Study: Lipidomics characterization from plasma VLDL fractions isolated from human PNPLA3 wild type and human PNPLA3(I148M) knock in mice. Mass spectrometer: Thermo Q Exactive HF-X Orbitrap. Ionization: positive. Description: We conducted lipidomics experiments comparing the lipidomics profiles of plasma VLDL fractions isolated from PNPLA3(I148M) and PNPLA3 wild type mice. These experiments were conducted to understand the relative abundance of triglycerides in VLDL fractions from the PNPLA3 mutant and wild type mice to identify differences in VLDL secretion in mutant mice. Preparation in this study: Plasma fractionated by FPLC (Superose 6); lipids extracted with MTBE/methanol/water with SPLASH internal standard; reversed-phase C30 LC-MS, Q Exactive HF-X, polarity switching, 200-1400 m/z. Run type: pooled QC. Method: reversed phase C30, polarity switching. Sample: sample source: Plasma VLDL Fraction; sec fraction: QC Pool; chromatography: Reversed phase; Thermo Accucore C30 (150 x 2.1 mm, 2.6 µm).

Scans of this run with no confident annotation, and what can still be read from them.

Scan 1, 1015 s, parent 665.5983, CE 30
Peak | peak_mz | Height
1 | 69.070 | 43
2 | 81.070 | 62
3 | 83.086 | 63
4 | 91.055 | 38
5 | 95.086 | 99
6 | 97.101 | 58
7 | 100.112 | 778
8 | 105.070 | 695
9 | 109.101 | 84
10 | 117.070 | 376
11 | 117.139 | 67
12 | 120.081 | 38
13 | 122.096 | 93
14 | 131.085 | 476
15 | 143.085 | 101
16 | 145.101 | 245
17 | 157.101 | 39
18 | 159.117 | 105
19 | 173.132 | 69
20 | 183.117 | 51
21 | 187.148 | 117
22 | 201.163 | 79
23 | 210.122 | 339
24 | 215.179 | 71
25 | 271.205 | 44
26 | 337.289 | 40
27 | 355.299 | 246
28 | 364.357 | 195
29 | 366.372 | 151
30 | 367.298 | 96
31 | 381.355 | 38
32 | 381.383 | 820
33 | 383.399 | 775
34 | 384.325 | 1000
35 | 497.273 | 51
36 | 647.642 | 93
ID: Low-mass fragments fit 173.132 C13H17+, 159.117 C12H15+, 145.101 C11H13+, 131.085 C10H11+, 122.096 C8H12N+, 117.139 C6H17N2+, 117.070 C9H9+, 109.101 C8H13+, 105.070 C8H9+, 100.112 C6H14N+, 97.101 C7H13+, 95.086 C7H11+, 83.086 C6H11+, 81.070 C6H9+. Formula: undetermined. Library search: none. The spectrum may be mixed.

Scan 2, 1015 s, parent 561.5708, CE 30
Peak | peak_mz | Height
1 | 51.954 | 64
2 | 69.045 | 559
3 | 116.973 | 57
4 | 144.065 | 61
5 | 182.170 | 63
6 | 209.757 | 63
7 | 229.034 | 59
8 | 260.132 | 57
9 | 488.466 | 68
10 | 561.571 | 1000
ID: Low-mass fragments fit 69.045 C3H5N2+. Formula candidates: C37H73N2O+ 0.29. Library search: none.

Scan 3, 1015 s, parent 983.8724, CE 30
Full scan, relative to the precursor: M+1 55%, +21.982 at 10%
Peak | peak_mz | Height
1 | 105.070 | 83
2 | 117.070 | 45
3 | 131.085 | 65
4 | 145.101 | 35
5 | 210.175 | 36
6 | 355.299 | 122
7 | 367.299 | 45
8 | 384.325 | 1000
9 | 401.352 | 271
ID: Low-mass fragments fit 131.085 C10H11+, 105.070 C8H9+. Formula: undetermined. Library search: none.

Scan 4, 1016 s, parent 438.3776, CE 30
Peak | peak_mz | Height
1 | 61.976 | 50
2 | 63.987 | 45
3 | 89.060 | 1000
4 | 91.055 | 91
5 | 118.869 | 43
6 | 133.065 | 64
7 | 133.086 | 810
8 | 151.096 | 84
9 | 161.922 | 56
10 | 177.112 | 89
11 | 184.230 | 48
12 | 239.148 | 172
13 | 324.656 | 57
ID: Likely formula C23H48O6 ([M+NH4]+, ion C23H52NO6+).
Possible structures for C23H48O6 [M+NH4]+ (probability): 13% 2-[2-[2-[2-(2-tridecoxyethoxy)ethoxy]ethoxy]ethoxy]ethanol, CCCCCCCCCCCCCOCCOCCOCCOCCOCCO; 8% CCCCCCCCCCCC(C)OCCOCCOCCOCCOCCO (in silico); 3% CCCCCCCC(CCCCC)OCCOCCOCCOCCOCCO; 76% something else
Peaks: 239.148 C10H23O6+ (C13H29N lost); 151.096 C6H15O4+; 133.065 C9H9O+; 91.055 C7H7+

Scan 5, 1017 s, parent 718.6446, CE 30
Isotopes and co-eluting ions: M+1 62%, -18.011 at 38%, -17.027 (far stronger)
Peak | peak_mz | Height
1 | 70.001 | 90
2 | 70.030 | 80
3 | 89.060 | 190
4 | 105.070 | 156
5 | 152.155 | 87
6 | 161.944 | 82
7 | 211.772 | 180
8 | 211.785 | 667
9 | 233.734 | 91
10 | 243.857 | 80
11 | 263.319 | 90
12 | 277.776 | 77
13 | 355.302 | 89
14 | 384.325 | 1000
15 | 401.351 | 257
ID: Low-mass fragments fit 105.070 C8H9+, 89.060 C4H9O2+. Often a marker: 89.060 (polyethylene glycol unit); isomers are possible. Formula: undetermined. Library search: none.

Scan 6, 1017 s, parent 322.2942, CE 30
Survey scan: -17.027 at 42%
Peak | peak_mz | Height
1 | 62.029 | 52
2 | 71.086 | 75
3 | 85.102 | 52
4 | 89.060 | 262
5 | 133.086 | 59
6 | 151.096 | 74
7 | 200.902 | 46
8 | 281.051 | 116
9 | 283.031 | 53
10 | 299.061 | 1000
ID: Low-mass fragments fit 151.096 C6H15O4+, 89.060 C4H9O2+, 85.102 C6H13+, 71.086 C5H11+. Often a marker: 89.060 (polyethylene glycol unit); isomers are possible. Formula: undetermined. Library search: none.

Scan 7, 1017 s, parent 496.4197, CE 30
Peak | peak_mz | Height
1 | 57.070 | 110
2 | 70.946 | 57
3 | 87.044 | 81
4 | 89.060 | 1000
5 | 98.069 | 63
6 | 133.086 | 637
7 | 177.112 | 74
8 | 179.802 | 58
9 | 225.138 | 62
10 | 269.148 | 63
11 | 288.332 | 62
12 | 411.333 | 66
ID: Tentatively 3,6,9,12,15,18-Hexaoxadotriacontan-1-ol, CCCCCCCCCCCCCCOCCOCCOCCOCCOCCOCCO or a related isomer (C26H54O7, [M+NH4]+).
Possible structures for C26H54O7 [M+NH4]+ (probability): 28% 3,6,9,12,15,18-Hexaoxadotriacontan-1-ol, CCCCCCCCCCCCCCOCCOCCOCCOCCOCCOCCO; 72% something else
Peaks: 87.044 C4H7O2+; 57.070 C4H9+

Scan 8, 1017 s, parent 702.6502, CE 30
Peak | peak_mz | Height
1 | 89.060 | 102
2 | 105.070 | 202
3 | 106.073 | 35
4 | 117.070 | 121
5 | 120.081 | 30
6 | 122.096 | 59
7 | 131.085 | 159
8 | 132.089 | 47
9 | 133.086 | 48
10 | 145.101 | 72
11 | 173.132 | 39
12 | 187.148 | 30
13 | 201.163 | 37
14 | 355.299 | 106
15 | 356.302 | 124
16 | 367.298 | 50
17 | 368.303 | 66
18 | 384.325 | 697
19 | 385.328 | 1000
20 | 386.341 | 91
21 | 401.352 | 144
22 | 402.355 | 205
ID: Low-mass fragments fit 131.085 C10H11+, 122.096 C8H12N+, 117.070 C9H9+, 105.070 C8H9+, 89.060 C4H9O2+. Formula: undetermined. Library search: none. The spectrum may be mixed.

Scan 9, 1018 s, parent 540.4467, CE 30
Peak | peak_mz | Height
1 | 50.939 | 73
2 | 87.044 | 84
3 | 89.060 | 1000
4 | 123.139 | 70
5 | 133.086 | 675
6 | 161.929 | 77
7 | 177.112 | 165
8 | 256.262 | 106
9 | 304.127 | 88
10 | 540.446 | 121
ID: Tentatively CCCCCCCCCCCCCCOCCOCCOCCOCCOCCOCCOCCO or a related isomer (C28H58O8, [M+NH4]+). Likely class: Organooxygen compounds.
Possible structures for C28H58O8 [M+NH4]+ (probability): 35% CCCCCCCCCCCCCCOCCOCCOCCOCCOCCOCCOCCO; 65% something else
Peaks: 540.446 precursor; 87.044 C4H7O2+

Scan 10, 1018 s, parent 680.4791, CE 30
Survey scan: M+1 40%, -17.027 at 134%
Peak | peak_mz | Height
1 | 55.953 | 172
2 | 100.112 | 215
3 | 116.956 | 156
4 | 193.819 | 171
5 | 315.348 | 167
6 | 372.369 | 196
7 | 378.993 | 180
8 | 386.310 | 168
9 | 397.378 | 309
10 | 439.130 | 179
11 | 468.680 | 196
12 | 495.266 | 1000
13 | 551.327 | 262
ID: Best ion formula, uncertain: C42H67NO4P+. Another ion of the same compound would help confirm this.

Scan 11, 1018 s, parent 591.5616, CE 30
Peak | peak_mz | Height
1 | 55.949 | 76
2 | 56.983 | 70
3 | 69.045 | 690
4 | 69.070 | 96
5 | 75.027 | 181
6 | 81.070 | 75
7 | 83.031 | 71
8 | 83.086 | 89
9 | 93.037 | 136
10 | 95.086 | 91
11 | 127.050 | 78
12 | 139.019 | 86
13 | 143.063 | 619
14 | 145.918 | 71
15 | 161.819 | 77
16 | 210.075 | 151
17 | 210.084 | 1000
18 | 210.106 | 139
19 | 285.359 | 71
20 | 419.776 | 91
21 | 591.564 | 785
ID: Low-mass fragments fit 127.050 C5H7N2O2+, 95.086 C7H11+, 83.086 C6H11+, 81.070 C6H9+, 69.070 C5H9+, 69.045 C3H5N2+. Formula: undetermined. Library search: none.

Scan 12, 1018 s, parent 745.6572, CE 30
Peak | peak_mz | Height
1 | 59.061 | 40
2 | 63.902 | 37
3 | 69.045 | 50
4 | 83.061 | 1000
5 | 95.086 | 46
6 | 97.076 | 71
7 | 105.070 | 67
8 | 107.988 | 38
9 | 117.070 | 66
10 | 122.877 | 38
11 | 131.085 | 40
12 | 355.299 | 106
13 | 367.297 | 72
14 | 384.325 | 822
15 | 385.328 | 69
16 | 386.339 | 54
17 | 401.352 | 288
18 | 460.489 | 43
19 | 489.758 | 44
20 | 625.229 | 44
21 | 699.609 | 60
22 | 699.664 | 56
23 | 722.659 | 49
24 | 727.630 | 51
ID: Low-mass fragments fit 117.070 C9H9+, 105.070 C8H9+, 97.076 C5H9N2+, 83.061 C4H7N2+. Formula candidates: C43H90N2O5P+ 0.19. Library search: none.

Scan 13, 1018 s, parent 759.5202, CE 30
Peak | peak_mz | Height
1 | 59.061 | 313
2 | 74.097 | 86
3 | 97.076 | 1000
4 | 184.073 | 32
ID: Low-mass fragments fit 97.076 C5H9N2+, 74.097 C4H12N+, 59.061 C2H7N2+. Formula: undetermined. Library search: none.

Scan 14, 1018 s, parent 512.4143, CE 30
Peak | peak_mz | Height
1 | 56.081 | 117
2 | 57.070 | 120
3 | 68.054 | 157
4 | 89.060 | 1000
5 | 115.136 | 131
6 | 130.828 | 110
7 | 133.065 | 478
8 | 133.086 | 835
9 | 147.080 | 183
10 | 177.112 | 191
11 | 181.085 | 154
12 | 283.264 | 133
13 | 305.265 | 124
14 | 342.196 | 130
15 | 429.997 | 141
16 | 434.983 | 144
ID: Best ion formula, uncertain: C26H58NO8+. The call may need more than this one scan.
Possible structures for C26H54O8 [M+NH4]+ (probability): 38% Dodecylheptaglycol, CCCCCCCCCCCCOCCOCCOCCOCCOCCOCCOCCO; 62% something else
Peaks: 181.085 C10H13O3+; 177.112 C8H17O4+; 147.080 C10H11O+; 133.086 C6H13O3+; 133.065 C9H9O+; 89.060 C4H9O2+; 57.070 C4H9+

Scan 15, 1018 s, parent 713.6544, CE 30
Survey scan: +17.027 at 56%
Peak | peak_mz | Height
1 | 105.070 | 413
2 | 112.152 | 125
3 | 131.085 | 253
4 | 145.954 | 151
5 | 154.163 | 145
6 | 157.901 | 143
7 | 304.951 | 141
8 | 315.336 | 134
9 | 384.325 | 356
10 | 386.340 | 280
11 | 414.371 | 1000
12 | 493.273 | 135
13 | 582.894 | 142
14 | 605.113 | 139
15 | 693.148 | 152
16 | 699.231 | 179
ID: Low-mass fragments fit 131.085 C10H11+, 105.070 C8H9+. Formula: undetermined. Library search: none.

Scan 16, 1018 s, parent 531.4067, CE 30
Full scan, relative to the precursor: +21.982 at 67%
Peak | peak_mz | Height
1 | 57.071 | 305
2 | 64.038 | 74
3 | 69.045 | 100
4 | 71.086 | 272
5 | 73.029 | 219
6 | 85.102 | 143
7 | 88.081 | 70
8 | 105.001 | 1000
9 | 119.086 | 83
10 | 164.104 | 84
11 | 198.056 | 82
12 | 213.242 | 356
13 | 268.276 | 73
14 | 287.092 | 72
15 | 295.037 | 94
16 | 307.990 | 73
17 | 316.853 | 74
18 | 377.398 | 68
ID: Best ion formula, uncertain: C30H59O5S+.
Possible structures for C30H58O5S [M+H]+ (probability): 14% Didodecyl 3,3'-sulphinylbispropionate, CCCCCCCCCCCCOC(=O)CC[S+]([O-])CCC(=O)OCCCCCCCCCCCC; 3% CCCCCCCCCCCCOC(=O)CCSCCC(=O)OCCCCCCCCCCCCO (in silico); 83% something else
Peaks: 119.086 C9H11+; 105.001 C3H5O2S+; 85.102 C6H13+; 73.029 C3H5O2+; 71.086 C5H11+; 57.071 C4H9+
